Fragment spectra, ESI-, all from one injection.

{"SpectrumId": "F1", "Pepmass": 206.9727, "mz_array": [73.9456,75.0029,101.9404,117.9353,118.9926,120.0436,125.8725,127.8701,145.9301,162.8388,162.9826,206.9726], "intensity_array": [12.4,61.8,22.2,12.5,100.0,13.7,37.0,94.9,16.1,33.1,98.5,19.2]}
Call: Likely inorganic or metal-containing ion. Confidence 0.80. tR 2.7 min. Energy setting: 35.

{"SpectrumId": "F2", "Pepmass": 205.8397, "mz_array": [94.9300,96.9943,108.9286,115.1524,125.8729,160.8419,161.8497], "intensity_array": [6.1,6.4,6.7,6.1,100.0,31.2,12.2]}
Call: Likely inorganic or metal-containing ion. Confidence 0.80. tR 2.7 min. Energy setting: 35.

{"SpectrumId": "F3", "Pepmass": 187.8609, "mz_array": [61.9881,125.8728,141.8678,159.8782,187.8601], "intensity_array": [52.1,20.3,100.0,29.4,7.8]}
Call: Likely inorganic or metal-containing ion. Confidence 0.80. tR 2.7 min. Energy setting: 35.

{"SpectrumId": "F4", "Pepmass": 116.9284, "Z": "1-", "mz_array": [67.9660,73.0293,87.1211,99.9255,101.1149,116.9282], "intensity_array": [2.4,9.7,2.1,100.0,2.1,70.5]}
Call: Likely inorganic or metal-containing ion. Confidence 0.65. tR 2.7 min. Energy setting: 35.

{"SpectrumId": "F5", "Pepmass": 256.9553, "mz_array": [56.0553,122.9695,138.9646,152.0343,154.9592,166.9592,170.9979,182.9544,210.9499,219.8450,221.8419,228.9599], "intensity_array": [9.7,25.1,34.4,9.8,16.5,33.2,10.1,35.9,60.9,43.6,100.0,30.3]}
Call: Likely inorganic or metal-containing ion. Confidence 0.80. tR 2.7 min. Energy setting: 35.

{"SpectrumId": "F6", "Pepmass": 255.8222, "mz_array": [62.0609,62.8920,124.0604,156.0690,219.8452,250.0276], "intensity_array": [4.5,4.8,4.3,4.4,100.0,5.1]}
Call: Likely inorganic or metal-containing ion. A better scan would help confirm this. Confidence 0.78. tR 2.7 min. Energy setting: 35.

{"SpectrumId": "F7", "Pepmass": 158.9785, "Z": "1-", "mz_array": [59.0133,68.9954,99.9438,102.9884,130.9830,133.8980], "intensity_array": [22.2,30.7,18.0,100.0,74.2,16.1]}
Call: Probably not a sample metabolite as such: magnesium adduct ion, MgC3H3O6-. A better scan would help confirm this. Confidence 0.84. tR 2.7 min. Energy setting: 35.

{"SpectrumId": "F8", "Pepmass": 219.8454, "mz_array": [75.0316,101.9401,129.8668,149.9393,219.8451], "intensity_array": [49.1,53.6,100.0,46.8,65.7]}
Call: Likely inorganic or metal-containing ion. Confidence 0.65. tR 2.7 min. Energy setting: 35.

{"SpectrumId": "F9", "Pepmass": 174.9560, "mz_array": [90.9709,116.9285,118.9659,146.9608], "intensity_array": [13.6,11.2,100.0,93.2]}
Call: Probably not a sample metabolite as such: calcium adduct ion, CaC3H3O6-. Confidence 0.89. tR 2.7 min. Energy setting: 35.

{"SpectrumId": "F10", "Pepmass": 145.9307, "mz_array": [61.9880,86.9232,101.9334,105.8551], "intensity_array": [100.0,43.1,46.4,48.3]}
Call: Likely inorganic or metal-containing ion. Confidence 0.65. tR 2.7 min. Energy setting: 35.

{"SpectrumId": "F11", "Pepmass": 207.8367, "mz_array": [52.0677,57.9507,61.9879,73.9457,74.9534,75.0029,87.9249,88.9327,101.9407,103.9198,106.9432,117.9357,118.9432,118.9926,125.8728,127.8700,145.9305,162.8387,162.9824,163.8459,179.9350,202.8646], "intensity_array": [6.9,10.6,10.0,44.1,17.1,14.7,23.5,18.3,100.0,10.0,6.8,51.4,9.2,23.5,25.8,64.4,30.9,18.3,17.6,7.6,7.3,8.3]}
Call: Likely inorganic or metal-containing ion. Confidence 0.80. The spectrum may be mixed. tR 2.7 min. Energy setting: 35.

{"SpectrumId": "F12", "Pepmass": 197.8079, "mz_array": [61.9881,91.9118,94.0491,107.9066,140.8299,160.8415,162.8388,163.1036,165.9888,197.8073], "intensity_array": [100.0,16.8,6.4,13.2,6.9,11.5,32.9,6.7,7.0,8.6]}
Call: Likely inorganic or metal-containing ion. A better scan would help confirm this. Confidence 0.78. The spectrum may be mixed. tR 2.6 min. Energy setting: 35.

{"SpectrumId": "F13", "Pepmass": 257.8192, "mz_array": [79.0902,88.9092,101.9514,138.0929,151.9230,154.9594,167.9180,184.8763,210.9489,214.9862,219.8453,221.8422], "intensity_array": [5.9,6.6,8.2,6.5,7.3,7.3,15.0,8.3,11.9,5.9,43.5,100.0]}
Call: Likely inorganic or metal-containing ion. Confidence 0.80. tR 2.7 min. Energy setting: 35.

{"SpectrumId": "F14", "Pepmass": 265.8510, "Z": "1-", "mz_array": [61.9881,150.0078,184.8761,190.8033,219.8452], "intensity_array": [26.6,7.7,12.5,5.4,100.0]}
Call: Likely inorganic or metal-containing ion. Confidence 0.80. tR 2.7 min. Energy setting: 35.

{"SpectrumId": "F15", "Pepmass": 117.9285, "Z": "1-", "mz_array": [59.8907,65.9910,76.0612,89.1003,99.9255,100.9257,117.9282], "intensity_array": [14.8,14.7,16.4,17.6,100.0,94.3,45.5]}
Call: Likely inorganic or metal-containing ion. A better scan would help confirm this. Confidence 0.78. tR 2.7 min. Energy setting: 35.

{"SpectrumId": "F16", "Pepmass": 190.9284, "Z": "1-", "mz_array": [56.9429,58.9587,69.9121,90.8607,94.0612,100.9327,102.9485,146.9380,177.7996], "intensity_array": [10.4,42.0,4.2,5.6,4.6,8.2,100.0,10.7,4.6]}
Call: Likely inorganic or metal-containing ion. Confidence 0.80. tR 2.7 min. Energy setting: 35.

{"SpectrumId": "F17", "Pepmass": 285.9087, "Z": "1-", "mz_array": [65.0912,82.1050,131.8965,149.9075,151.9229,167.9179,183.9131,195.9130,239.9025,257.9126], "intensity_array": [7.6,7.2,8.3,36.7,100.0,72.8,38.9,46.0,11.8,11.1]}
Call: Likely inorganic or metal-containing ion. Confidence 0.80. tR 2.7 min. Energy setting: 35.

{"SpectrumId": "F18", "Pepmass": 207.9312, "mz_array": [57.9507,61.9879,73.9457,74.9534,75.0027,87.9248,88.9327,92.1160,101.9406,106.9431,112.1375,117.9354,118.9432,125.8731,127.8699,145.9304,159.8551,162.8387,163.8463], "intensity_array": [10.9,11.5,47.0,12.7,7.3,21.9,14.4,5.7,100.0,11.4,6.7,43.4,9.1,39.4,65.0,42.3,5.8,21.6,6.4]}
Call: Likely inorganic or metal-containing ion. Confidence 0.80. tR 2.7 min. Energy setting: 35.

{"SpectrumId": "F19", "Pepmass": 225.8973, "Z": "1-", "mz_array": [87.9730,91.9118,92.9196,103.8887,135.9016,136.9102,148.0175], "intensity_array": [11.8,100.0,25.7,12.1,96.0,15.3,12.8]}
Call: Likely inorganic or metal-containing ion. Confidence 0.80. tR 2.7 min. Energy setting: 35.

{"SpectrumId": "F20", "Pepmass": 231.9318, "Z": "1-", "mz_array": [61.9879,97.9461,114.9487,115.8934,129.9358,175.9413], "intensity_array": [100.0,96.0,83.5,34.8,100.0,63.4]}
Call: Likely inorganic or metal-containing ion. Confidence 0.80. tR 2.7 min. Energy setting: 35.

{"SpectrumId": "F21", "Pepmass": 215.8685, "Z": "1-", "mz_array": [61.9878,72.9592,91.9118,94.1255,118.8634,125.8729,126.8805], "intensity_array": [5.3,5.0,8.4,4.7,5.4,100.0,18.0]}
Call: Likely inorganic or metal-containing ion. Confidence 0.80. tR 2.7 min. Energy setting: 35.

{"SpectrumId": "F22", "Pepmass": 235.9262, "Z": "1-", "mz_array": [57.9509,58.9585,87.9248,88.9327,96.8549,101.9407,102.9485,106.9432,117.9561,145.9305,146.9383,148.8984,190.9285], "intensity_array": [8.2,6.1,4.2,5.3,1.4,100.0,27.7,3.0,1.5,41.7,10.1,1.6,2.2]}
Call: Likely inorganic or metal-containing ion. Confidence 0.80. tR 2.7 min. Energy setting: 35.

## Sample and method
Species: Vibrio cholerae
Mass spectrometer: Thermo Fusion Orbitrap
Run details: strain: N16961 background; material: bacterial cells; method: rp neg; sample source: Bacterial origin; factor: mutanat
Dataset: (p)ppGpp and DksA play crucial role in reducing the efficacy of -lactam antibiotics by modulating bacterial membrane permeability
